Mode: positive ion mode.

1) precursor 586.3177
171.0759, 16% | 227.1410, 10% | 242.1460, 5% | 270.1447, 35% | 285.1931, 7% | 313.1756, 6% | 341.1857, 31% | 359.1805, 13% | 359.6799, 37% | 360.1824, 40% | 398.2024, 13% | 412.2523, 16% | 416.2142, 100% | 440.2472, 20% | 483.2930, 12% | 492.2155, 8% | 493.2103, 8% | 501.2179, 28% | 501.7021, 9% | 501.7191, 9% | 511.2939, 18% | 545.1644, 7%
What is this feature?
Likely formula C25H43N7O9 ([M+H]+, ion C25H44N7O9+). This scan alone may not settle the call. Estimated probability 0.85. Observed at 11.3 min.
Assigned peaks: 501.2179 = C19H31N7O9+•; 483.2930 = C22H39N6O6+; 440.2472 = C15H34N7O8+; 416.2142 = C17H30N5O7+; 359.1805 = C16H27N2O7+; 341.1857 = C17H27NO6+•; 285.1931 = C13H25N4O3+; 242.1460 = C6H20N5O5+; 227.1410 = C11H19N2O3+; 171.0759 = C7H11N2O3+

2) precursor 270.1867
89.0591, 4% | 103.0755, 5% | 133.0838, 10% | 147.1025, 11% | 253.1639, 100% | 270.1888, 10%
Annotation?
Candidate ion formulas, none certain: C15H28NOS+ (30% of fragment height). Observed at 11.4 min.

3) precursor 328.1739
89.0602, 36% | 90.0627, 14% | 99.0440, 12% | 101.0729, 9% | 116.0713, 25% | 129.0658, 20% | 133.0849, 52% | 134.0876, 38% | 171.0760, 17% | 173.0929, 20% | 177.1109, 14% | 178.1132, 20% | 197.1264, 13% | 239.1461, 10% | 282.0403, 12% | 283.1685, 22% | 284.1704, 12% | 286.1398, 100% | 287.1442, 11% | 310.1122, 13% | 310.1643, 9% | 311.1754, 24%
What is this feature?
Low-mass fragments fit 116.0713 C5H10NO2+, 89.0602 C4H9O2+. Often a marker: 89.0602 (polyethylene glycol unit); isomers are possible. Observed at 11.5 min.

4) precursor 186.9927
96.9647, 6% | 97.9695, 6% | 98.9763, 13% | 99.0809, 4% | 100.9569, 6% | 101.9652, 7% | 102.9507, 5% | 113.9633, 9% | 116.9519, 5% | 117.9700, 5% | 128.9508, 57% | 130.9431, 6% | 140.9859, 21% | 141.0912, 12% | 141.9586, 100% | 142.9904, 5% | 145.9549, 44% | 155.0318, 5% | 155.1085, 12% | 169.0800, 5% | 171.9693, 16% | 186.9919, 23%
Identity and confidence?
Likely inorganic or metal-containing ion. Estimated probability 0.80. Observed at 11.6 min.

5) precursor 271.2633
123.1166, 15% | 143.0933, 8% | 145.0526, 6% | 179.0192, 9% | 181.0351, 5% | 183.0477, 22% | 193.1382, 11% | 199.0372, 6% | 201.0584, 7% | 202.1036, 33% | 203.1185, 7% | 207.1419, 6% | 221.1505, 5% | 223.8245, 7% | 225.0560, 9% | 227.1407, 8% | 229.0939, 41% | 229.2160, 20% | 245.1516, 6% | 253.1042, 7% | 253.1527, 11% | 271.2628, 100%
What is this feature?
Best ion formula, uncertain: C17H35O2+. Observed at 11.7 min.

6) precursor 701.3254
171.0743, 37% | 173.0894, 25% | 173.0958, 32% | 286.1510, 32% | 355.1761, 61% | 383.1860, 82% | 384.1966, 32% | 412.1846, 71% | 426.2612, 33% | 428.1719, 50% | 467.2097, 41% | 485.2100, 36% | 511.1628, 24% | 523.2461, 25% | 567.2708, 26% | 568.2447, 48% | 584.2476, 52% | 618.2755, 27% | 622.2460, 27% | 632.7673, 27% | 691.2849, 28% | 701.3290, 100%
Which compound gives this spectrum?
No confident match or formula. Observed at 11.7 min.

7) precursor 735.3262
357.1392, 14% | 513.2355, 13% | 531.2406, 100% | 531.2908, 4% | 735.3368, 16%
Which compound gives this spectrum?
No annotation. Observed at 11.9 min.

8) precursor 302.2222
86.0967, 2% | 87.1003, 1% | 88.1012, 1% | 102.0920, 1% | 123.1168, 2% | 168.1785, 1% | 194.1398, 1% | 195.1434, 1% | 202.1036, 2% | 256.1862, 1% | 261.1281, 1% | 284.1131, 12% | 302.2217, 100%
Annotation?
Low-mass fragments fit 123.1168 C9H15+, 86.0967 C5H12N+. Often a marker: 86.0967 (leucine or isoleucine immonium); isomers are possible. Observed at 12.1 min.

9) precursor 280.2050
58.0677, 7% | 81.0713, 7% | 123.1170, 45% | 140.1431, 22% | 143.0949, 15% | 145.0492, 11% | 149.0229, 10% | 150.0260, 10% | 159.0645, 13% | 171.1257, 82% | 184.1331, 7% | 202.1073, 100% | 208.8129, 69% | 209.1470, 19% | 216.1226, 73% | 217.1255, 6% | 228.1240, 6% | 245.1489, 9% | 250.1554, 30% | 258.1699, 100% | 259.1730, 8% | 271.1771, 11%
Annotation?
Low-mass fragments fit 140.1431 C9H18N+, 123.1170 C9H15+. Observed at 12.2 min.

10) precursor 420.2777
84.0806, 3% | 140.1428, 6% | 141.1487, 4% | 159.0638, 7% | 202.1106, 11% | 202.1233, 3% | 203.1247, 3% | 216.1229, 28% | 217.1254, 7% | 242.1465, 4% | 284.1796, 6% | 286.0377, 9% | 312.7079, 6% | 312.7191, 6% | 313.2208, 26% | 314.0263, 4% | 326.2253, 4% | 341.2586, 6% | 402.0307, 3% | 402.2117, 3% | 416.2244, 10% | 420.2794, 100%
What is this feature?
Low-mass fragments fit 140.1428 C9H18N+, 84.0806 C5H10N+. Observed at 12.2 min.

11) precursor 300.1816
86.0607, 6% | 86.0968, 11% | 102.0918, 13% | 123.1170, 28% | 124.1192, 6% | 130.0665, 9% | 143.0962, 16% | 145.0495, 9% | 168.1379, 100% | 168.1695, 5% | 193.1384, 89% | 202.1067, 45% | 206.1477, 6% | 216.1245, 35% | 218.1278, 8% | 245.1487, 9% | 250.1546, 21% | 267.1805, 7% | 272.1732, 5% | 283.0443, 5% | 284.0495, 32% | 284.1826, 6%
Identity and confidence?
Low-mass fragments fit 130.0665 C9H8N+, 123.1170 C9H15+, 86.0968 C5H12N+, 86.0607 C4H8NO+. Observed at 12.3 min.

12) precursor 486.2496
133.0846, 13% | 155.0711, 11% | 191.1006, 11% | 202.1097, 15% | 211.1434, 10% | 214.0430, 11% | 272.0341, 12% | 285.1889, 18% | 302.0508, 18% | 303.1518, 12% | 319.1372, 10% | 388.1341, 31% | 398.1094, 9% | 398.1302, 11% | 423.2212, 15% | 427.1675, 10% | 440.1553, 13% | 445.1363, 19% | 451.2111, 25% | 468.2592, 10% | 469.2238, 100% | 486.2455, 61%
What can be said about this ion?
Mass differences fit NH3 to 469.2238, H2O + NH3 to 451.2111. Low-mass fragments fit 155.0711 C8H11O3+. Observed at 12.3 min.

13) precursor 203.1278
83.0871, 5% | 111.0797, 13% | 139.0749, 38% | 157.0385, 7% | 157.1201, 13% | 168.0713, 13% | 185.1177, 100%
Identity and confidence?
Best ion formula, uncertain: C10H19O4+. Estimated probability 0.65. Observed at 12.3 min.
Assigned peaks: 185.1177 = C10H17O3+ loss of H2O; 139.0749 = C8H11O2+ loss of C2H8O2; 111.0797 = C7H11O+ loss of C3H8O3
Chance of each structure for C10H18O4 [M+H]+: 8-ethoxy-8-oxooctanoic acid, CCOC(=O)CCCCCCC(=O)O: 36%; Sebacic acid, O=C(O)CCCCCCCCC(=O)O: 3%; something else: 61%

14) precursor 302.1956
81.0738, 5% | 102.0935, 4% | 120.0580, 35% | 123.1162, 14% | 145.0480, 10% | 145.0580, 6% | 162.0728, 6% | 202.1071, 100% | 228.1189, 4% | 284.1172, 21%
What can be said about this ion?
Likely formula C15H27NO5 ([M+H]+, ion C15H28NO5+). Estimated probability 0.79. Observed at 12.3 min.
Assigned peaks: 202.1071 = C9H16NO4+; 123.1162 = C9H15+; 120.0580 = C8H8O+•
Chance of each structure for C15H27NO5 [M+H]+: CC1(C)CC(O)CC(C)(C)N1CCOC(=O)CCC(=O)O: 46%; something else: 54%

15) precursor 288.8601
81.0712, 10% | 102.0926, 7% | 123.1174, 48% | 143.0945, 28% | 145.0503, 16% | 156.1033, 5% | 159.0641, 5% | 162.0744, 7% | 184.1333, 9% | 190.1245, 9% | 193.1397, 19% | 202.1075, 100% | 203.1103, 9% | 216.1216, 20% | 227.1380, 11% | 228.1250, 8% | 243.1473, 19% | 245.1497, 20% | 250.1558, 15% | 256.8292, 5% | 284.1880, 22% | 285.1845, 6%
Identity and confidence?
Low-mass fragments fit 81.0712 C6H9+. Observed at 12.6 min.

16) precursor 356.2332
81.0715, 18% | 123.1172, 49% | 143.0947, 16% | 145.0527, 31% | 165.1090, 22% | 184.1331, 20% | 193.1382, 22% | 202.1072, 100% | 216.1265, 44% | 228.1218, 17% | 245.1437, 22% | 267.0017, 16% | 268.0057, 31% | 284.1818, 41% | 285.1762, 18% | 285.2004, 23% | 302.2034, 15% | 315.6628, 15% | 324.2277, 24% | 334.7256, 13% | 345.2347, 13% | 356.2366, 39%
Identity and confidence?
Mass differences fit 3 H2O to 302.2034. Low-mass fragments fit 123.1172 C9H15+. Observed at 12.6 min.

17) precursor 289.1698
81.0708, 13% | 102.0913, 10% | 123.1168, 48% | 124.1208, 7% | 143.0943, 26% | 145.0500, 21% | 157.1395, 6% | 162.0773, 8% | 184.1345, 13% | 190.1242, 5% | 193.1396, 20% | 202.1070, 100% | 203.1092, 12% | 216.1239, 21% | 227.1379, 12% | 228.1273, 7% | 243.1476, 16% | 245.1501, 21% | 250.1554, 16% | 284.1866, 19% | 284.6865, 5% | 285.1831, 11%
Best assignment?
Low-mass fragments fit 123.1168 C9H15+, 81.0708 C6H9+. Observed at 12.6 min.

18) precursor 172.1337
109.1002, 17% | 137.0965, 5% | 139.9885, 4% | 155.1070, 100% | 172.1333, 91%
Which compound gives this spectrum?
Likely formula C9H14O2 ([M+NH4]+, ion C9H18NO2+). This scan alone may not settle the call. Estimated probability 0.84. Observed at 12.6 min.
Assigned peaks: 172.1333 = C9H18NO2+ (precursor); 155.1070 = C9H15O2+ loss of NH3; 137.0965 = C9H13O+ loss of H2O + NH3; 109.1002 = C8H13+ loss of CH5NO2

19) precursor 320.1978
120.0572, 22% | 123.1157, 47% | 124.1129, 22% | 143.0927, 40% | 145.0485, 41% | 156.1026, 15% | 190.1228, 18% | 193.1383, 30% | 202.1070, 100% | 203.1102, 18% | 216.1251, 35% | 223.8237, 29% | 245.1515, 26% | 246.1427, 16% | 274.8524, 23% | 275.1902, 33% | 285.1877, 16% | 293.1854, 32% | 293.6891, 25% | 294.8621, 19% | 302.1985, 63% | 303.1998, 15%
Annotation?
Low-mass fragments fit 156.1026 C8H14NO2+, 124.1129 C8H14N+. Observed at 12.8 min.

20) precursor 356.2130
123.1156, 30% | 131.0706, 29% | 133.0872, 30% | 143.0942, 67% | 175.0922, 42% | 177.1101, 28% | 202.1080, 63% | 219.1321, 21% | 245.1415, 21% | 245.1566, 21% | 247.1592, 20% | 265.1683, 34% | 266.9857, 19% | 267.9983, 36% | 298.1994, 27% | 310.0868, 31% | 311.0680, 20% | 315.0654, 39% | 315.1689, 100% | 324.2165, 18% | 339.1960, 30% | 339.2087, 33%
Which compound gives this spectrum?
No annotation. Observed at 12.8 min.

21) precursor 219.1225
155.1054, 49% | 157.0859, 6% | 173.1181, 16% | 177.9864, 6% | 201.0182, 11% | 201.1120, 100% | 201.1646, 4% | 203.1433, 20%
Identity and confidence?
Best ion formula, uncertain: C10H19O5+. This spectrum alone may not be enough to confirm it. Estimated probability 0.64. Observed at 12.9 min.
Assigned peaks: 201.1120 = C10H17O4+ loss of H2O; 173.1181 = C9H17O3+ loss of CH2O2; 157.0859 = C8H13O3+ loss of C2H6O2
Chance of each structure for C10H18O5 [M+H]+: 2-Hydroxydecanedioic acid, O=C(O)CCCCCCCC(O)C(=O)O: 15%; something else: 85%

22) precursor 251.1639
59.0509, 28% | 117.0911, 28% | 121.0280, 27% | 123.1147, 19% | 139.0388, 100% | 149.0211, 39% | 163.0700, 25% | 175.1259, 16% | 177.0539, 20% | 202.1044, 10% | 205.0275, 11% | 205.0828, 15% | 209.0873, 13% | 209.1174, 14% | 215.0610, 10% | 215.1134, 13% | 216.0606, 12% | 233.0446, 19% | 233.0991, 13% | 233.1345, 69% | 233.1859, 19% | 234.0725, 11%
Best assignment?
Likely formula C15H22O3 ([M+H]+, ion C15H23O3+). Observed at 12.9 min.

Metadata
MS platform: TripleTOF 5600
Run details: method: TripleTOF 5600+ positive, Phenyl-Hexyl nanoLC; run type: pooled QC
Project: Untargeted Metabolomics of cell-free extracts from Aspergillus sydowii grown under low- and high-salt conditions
